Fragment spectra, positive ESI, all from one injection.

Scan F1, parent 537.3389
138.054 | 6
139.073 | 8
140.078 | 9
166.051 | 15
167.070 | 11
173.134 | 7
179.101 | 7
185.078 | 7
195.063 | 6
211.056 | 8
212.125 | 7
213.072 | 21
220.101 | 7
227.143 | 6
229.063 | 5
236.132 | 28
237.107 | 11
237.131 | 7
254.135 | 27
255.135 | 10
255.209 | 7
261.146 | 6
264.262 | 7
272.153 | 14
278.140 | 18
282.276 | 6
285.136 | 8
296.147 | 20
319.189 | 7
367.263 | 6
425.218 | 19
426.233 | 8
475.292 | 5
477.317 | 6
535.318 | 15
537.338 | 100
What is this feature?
Neutral losses: C2H4O2 to 477.317. Observed at 552 s.

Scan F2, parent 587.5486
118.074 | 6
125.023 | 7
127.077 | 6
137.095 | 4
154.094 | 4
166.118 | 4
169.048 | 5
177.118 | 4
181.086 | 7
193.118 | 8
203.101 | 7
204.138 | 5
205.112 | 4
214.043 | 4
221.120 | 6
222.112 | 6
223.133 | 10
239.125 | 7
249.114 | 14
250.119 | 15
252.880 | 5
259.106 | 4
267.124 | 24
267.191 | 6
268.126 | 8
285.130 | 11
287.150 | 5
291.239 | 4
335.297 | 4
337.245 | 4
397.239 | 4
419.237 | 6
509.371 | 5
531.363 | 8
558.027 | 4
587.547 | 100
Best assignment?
Best ion formula, uncertain: C36H72N2NaO2+. This ion alone may not settle the call. Observed at 566 s.

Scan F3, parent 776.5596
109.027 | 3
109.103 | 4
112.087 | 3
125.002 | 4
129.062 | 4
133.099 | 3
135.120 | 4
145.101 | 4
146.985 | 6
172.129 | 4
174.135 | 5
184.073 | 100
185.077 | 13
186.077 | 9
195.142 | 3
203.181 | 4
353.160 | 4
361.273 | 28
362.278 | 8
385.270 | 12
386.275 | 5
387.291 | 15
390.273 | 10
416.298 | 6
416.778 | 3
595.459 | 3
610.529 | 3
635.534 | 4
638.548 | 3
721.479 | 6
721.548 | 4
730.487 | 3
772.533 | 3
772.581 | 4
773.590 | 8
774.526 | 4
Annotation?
Fragment formulas: 361.273 C23H37O3+, 184.073 C5H15NO4P+. Ion C45H79NO7P+, likely [M+H]+ of C45H78NO7P; structure open. Confidence 0.75. Observed at 563 s.

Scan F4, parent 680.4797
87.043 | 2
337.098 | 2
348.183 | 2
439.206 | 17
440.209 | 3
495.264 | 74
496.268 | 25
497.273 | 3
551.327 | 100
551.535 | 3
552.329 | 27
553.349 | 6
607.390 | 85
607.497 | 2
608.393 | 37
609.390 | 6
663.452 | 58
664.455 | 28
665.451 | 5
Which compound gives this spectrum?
Likely Tris(2,4-di-tert-butylphenyl)phosphate, CC(C)(C)c1ccc(OP(=O)(Oc2ccc(C(C)(C)C)cc2C(C)(C)C)Oc2ccc(C(C)(C)C)cc2C(C)(C)C)c(C(C)(C)C)c1 or a close isomer (C42H63O4P, [M+NH4]+). Confidence 0.86. Observed at 554 s.
Possible structures for C42H63O4P [M+NH4]+ (probability): Tris(2,4-di-tert-butylphenyl)phosphate, CC(C)(C)c1ccc(OP(=O)(Oc2ccc(C(C)(C)C)cc2C(C)(C)C)Oc2ccc(C(C)(C)C)cc2C(C)(C)C)c(C(C)(C)C)c1 (0.40); not listed (0.60)

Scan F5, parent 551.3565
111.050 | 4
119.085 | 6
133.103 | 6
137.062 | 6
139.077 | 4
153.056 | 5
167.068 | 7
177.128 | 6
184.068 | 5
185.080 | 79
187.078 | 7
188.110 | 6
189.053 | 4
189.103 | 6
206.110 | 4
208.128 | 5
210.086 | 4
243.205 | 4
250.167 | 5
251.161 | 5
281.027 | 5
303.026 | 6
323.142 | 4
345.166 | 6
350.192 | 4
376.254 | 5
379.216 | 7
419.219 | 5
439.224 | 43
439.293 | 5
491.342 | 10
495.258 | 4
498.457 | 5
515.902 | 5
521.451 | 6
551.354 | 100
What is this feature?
Ion C29H52NaO8+, likely [M+Na]+ of C29H52O8; structure open. A better scan would help confirm this. Confidence 0.78. Observed at 560 s.

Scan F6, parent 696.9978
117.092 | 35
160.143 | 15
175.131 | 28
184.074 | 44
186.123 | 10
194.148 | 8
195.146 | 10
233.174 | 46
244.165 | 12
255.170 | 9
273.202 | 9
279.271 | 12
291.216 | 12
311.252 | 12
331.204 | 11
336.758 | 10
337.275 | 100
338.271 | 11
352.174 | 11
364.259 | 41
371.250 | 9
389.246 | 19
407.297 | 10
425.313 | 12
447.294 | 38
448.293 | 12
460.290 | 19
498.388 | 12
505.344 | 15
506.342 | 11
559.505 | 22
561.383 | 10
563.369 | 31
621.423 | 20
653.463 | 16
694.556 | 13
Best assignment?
Low-mass fragments fit 160.143 C7H18N3O+, 117.092 C6H13O2+. Observed at 552 s.

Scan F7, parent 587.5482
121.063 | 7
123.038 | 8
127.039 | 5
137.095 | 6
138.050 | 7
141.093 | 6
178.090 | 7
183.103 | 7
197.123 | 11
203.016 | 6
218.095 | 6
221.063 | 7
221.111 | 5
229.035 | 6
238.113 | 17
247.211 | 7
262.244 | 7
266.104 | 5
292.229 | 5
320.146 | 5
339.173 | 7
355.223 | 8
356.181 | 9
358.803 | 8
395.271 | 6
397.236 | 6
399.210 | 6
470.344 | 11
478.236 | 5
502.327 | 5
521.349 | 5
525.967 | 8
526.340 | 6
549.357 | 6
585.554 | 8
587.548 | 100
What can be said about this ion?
Best ion formula, uncertain: C36H72N2NaO2+. This ion alone may not settle the call. Observed at 558 s.

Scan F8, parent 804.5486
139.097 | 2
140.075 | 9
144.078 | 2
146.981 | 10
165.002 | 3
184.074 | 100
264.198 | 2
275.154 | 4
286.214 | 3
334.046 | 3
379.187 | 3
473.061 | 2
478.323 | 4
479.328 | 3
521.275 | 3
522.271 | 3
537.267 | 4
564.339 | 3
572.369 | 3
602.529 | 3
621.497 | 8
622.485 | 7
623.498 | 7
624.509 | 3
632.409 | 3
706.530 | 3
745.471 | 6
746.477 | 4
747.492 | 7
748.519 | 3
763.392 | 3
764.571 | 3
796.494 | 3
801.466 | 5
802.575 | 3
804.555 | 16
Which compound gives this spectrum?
Ion C46H79NO8P+, likely [M+H]+ of C46H78NO8P; structure open. Confidence 0.75. Observed at 545 s.

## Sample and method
Organism or sample type: Homo sapiens
Mass spectrometer: maXis
Preparation in this study: Sputum extracted with ethyl acetate then methanol, diluted in methanol with ampicillin internal standard; Bruker maXis Impact II LC-MS/MS, Kinetex C18 UPLC column, 14 min water-acetonitrile gradient.
This injection: material: sputum; method: Bruker maXis Impact II, C18 reversed-phase LC-MS/MS; clinical group: cystic fibrosis; extract: ethyl acetate and methanol
Study: Longitudinal CF Sputum Samples
